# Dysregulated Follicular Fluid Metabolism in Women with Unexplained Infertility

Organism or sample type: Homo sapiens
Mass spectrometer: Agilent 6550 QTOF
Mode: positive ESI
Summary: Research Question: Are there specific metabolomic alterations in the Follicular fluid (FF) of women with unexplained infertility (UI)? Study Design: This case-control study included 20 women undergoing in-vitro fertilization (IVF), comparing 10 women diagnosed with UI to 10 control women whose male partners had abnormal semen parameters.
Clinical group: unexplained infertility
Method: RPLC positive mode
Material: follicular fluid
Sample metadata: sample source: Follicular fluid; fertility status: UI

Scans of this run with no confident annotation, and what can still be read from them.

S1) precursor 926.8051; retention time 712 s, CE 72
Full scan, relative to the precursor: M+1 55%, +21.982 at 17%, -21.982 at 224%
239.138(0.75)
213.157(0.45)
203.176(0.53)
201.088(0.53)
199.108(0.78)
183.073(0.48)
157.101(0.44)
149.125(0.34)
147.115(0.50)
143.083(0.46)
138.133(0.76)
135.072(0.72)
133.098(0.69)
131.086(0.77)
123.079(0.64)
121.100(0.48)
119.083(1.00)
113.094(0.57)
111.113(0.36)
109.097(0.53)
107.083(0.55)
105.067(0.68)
Ion formula C59H108NO6+; adduct and structure open. A better scan would help confirm this. Some main peaks are unassigned, so the spectrum may be mixed.

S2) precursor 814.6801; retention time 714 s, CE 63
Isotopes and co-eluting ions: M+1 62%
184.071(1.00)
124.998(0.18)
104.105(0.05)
[M+H]+ of SM 42:2;O2, C47H93N2O6P. What was isolated is the M+1 isotope of that ion.

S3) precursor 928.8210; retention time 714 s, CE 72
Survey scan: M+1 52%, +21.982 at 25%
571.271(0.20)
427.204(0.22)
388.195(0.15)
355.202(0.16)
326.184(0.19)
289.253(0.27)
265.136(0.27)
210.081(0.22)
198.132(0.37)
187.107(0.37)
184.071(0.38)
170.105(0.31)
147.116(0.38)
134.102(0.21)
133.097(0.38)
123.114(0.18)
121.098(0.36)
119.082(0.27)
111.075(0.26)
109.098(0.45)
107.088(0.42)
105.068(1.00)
Small ions: 147.116 C11H15+.

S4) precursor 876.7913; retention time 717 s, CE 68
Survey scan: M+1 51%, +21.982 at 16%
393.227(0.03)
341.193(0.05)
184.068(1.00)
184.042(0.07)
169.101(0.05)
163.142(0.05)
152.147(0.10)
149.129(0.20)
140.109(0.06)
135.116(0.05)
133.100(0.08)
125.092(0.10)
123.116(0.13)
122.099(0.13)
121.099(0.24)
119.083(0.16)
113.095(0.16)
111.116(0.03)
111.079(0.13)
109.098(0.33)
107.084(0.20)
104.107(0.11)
Ion formula C55H106NO6+; adduct and structure open. A better scan would help confirm this. Some main peaks are unassigned, so the spectrum may be mixed.

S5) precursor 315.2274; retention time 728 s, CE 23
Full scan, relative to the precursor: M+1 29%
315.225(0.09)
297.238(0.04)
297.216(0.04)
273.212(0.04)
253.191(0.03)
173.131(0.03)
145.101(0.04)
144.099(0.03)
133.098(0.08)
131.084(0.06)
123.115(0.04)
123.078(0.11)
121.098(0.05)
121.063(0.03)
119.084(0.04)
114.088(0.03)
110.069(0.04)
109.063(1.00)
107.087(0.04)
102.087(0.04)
Ion formula C21H31O2+; adduct and structure open. A better scan would help confirm this. Some main peaks are unassigned, so the spectrum may be mixed.

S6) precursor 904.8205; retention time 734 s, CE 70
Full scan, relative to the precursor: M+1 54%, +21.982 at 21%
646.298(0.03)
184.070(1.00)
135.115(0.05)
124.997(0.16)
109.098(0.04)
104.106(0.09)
Small ions: 135.115 C10H15+, 104.106 C5H14NO+.

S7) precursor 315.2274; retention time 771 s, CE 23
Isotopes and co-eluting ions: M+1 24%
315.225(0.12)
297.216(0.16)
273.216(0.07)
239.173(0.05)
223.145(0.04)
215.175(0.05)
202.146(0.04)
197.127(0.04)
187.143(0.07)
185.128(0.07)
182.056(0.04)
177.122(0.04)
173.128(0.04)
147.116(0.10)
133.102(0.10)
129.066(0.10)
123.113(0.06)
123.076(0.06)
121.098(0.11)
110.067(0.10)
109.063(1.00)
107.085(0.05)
Ion formula C21H31O2+; adduct and structure open. A better scan would help confirm this. Some main peaks are unassigned, so the spectrum may be mixed.

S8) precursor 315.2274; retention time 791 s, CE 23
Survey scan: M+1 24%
315.224(0.11)
297.216(0.07)
253.190(0.04)
239.176(0.05) "C18H23+"
231.168(0.05)
201.160(0.05)
173.126(0.07)
147.114(0.05)
133.099(0.09)
131.085(0.06) "C10H11+"
129.065(0.03)
123.078(0.11)
121.097(0.06)
110.066(0.05)
109.063(1.00) "C7H9O+"
107.083(0.09)
[M+H]+ of C21H30O2; probably progesterone, CC(=O)C1CCC2C3CCC4=CC(=O)CCC4(C)C3CCC12C or a near isomer. A better scan would help confirm this.
Possible structures for C21H30O2 [M+H]+ (probability): progesterone, CC(=O)C1CCC2C3CCC4=CC(=O)CCC4(C)C3CCC12C, p=0.39; CC=C1C(O)CC2C3CCC4=CC(=O)CCC4(C)C3CCC12C, p=0.11; CCC12CCC3C(CCC4=CC(=O)CCC43C)C1CCC2C=O, p=0.06; C=C1CC2(C)C(=CC1=O)CCC1C2CCC2(C)C1CCC2(C)O, p=0.05; CC1OC12CCC1C3CCC4=CC(=O)CCC4(C)C3CCC12C, p=0.04; other, p=0.35

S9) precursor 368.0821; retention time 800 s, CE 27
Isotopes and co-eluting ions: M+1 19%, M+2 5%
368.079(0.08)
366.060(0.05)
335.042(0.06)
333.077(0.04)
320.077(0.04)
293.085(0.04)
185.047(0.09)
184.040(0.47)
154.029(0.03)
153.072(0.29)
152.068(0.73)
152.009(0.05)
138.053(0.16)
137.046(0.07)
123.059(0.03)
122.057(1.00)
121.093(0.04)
Not annotated.

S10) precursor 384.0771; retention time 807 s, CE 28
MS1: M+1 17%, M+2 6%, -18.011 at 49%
215.005(0.04)
201.036(0.03)
200.034(0.24)
153.077(0.04)
152.068(0.05)
139.056(0.06)
138.052(1.00) "C5H6N4O+•"
107.071(0.09)
Best ion formula, uncertain: C14H18N5O4S2+. The call may need more than this one scan.

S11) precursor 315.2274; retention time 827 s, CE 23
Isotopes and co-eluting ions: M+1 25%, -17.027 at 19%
315.227(0.07) "C21H31O2+ precursor"
297.214(0.06)
257.040(0.04)
253.190(0.04)
230.100(0.03)
227.137(0.04)
215.077(0.05)
201.165(0.05)
187.145(0.05)
177.123(0.04)
173.130(0.07) "C13H17+"
171.113(0.04)
163.106(0.04)
148.118(0.08)
147.114(0.05)
143.080(0.04)
139.088(0.03)
135.113(0.03)
123.076(0.07)
121.098(0.04)
109.063(1.00) "C7H9O+"
107.084(0.04)
Ion formula C21H31O2+; adduct and structure open. A better scan would help confirm this.

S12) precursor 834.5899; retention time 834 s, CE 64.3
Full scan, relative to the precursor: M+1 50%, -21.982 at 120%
650.571(0.08)
528.352(0.05)
503.321(0.06)
464.110(0.04)
387.186(0.04)
357.140(0.05)
298.025(0.04)
270.122(0.04) "C13H21NO3P+"
225.090(0.07) "C15H13O2+"
194.107(0.05)
189.085(0.06)
185.073(0.14)
184.071(1.00) "C9H12O4+•"
171.112(0.08)
162.943(0.13)
161.124(0.04)
147.112(0.09)
146.978(0.37)
124.996(0.36)
109.097(0.09)
105.066(0.08)
104.105(0.15) "C5H14NO+"
Probably PC 40:6, C48H84NO8P, as [M+H]+.

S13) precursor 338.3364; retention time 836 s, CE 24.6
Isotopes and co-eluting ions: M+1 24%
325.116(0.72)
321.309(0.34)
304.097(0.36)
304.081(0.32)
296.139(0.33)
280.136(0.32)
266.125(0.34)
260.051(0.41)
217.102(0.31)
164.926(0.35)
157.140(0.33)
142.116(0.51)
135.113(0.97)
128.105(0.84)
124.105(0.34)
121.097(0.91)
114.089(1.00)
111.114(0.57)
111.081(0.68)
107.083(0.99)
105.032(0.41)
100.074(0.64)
Precursor loses NH3 to 321.309.

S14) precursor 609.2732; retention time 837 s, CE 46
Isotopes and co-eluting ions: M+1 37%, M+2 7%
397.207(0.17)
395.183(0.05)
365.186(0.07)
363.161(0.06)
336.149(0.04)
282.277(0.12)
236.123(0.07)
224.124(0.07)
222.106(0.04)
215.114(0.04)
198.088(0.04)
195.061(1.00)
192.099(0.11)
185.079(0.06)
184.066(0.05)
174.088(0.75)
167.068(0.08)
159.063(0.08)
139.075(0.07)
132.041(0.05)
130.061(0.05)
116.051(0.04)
Ion formula C33H41N2O9+; adduct and structure open.

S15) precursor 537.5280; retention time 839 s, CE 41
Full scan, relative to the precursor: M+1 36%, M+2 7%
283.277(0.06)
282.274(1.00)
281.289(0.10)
Ion formula C34H69N2O2+; adduct and structure open. A better scan would help confirm this. Some main peaks are unassigned, so the spectrum may be mixed.

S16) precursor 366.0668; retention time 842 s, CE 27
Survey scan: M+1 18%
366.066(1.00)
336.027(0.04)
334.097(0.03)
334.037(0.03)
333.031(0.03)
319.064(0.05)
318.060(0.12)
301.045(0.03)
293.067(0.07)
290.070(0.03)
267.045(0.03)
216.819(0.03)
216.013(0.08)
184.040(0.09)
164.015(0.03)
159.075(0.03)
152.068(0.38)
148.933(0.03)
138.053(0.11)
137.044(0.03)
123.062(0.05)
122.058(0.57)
Unassigned.

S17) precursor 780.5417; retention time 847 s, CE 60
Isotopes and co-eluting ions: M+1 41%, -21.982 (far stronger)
668.610(0.06)
430.695(0.12)
396.735(0.07)
368.705(0.06)
367.198(0.07)
365.361(0.06)
291.783(0.06)
264.180(0.08) "C12H26NO5+"
216.078(0.08) "C16H10N+"
184.070(1.00)
179.829(0.06)
171.074(0.08)
165.065(0.07)
162.943(0.07)
146.977(0.54)
129.066(0.08)
124.995(0.07)
121.102(0.09)
119.082(0.10)
109.101(0.12) "C8H13+"
105.105(0.06)
104.106(0.07) "C5H14NO+"
Best ion formula, uncertain: C42H80NNaO8P+. Another ion of the same compound would help confirm this.

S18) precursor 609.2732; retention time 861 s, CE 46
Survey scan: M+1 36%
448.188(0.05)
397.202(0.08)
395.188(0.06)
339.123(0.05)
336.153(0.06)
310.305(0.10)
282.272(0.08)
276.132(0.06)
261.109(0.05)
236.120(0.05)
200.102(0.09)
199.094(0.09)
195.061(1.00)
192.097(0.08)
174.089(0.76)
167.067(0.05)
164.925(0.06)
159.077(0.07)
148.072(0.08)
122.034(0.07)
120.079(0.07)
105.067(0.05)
Ion formula C33H41N2O9+; adduct and structure open. A better scan would help confirm this.

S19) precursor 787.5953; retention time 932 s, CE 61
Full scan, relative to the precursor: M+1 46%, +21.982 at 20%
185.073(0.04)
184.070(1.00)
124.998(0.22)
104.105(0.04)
Best ion formula, uncertain: C44H85NO8P+. What was isolated is the M+1 isotope of that ion.

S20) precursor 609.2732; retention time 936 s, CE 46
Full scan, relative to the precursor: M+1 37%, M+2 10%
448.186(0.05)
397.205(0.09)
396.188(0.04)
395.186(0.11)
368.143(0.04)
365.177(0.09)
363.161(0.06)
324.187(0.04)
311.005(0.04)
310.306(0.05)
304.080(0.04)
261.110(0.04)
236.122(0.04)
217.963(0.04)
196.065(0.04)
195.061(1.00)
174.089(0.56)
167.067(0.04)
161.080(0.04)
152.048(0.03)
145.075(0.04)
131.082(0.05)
Ion formula C33H41N2O9+; adduct and structure open.

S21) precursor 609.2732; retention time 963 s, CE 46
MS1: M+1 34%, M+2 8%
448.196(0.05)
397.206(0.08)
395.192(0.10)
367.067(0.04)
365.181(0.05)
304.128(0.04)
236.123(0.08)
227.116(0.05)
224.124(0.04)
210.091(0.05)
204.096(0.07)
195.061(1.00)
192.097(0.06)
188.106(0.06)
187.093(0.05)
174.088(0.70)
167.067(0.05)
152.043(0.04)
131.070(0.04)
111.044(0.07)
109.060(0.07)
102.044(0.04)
Ion formula C33H41N2O9+; adduct and structure open.

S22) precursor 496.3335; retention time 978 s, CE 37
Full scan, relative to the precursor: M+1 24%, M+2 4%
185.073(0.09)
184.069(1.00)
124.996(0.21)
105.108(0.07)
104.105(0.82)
Ion formula C24H51NO7P+; adduct and structure open. A better scan would help confirm this.
